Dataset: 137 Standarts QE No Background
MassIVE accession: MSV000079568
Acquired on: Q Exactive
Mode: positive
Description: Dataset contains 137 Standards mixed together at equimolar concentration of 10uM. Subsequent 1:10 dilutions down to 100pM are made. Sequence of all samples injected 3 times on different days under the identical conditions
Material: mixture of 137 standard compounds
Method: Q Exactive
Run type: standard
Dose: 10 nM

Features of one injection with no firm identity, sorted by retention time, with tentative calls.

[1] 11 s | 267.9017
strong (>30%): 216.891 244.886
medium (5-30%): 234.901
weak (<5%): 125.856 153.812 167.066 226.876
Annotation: Likely inorganic or metal-containing ion.

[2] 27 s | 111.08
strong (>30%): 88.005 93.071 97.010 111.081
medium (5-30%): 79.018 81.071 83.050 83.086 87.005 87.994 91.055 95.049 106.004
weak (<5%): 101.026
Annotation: By mass alone: 93.071 C7H9+, 83.086 C6H11+, 81.071 C6H9+.

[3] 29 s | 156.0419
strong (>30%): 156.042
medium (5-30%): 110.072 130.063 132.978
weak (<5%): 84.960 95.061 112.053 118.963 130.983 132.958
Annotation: No confident match or formula.

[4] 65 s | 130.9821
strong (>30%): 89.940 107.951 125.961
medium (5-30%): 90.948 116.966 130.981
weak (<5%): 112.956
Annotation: Likely inorganic or metal-containing ion.

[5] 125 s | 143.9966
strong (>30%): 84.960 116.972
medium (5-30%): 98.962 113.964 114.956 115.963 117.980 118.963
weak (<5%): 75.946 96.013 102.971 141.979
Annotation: Likely inorganic or metal-containing ion.

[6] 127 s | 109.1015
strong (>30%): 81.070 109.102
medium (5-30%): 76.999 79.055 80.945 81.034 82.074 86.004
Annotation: By mass alone: 81.070 C6H9+, 79.055 C6H7+.

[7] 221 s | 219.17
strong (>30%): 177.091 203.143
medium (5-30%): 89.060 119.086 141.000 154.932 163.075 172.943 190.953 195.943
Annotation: By mass alone: 89.060 C4H9O2+. Commonly read as 89.060 (polyethylene glycol unit), though other structures fit.

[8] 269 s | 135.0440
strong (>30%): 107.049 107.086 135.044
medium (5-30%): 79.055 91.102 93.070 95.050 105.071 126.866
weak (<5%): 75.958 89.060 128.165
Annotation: By mass alone: 79.055 C6H7+.

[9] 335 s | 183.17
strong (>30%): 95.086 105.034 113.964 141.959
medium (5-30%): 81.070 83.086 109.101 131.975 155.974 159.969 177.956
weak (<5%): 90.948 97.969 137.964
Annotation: Not annotated.

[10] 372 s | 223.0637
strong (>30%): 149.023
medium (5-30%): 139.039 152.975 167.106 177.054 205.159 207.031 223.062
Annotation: Reads as calcium adduct ion (CaC10H15O3+).

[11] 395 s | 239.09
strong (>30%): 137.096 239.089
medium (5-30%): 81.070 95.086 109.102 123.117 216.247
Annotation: By mass alone: 109.102 C8H13+, 95.086 C7H11+, 81.070 C6H9+.

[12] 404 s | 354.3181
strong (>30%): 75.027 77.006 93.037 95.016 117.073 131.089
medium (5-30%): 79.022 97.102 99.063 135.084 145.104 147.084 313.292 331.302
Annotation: By mass alone: 97.102 C7H13+.

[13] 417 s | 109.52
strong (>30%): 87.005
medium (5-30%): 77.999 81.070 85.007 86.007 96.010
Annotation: No annotation.

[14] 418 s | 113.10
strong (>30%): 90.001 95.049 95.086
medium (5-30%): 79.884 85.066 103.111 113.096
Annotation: No confident match or formula.

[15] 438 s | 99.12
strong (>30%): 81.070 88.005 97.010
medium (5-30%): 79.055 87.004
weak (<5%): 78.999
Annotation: Unknown.

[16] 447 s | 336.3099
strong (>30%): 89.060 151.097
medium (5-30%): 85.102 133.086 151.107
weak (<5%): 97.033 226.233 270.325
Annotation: By mass alone: 89.060 C4H9O2+, 85.102 C6H13+. Commonly read as 89.060 (polyethylene glycol unit), though other structures fit.

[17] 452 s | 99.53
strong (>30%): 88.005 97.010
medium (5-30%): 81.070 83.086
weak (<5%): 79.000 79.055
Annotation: No confident match or formula.

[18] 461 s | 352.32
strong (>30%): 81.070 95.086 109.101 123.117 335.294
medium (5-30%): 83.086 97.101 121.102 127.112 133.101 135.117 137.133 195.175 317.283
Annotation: By mass alone: 123.117 C9H15+, 109.101 C8H13+, 97.101 C7H13+, 95.086 C7H11+, 81.070 C6H9+.

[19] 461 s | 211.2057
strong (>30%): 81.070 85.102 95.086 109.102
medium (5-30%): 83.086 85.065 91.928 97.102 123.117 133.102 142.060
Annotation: By mass alone: 109.102 C8H13+, 97.102 C7H13+, 95.086 C7H11+, 85.102 C6H13+, 81.070 C6H9+.

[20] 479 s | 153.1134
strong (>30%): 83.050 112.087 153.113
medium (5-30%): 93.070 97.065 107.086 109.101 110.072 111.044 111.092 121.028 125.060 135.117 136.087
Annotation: By mass alone: 111.092 C6H11N2+, 109.101 C8H13+, 107.086 C8H11+, 93.070 C7H9+.

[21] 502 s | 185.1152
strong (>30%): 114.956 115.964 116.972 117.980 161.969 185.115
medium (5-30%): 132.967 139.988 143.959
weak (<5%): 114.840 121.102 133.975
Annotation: Likely inorganic or metal-containing ion.

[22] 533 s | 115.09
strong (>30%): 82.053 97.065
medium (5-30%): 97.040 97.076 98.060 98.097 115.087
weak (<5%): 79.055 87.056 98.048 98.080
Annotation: No confident match or formula.

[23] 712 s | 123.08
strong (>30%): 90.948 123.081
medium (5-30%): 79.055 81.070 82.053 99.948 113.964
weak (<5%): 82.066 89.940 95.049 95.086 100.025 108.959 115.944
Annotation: By mass alone: 82.066 C5H8N+, 81.070 C6H9+, 79.055 C6H7+.

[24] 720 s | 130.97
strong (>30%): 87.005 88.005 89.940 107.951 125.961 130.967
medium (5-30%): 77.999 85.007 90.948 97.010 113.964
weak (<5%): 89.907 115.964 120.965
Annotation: Likely inorganic or metal-containing ion.
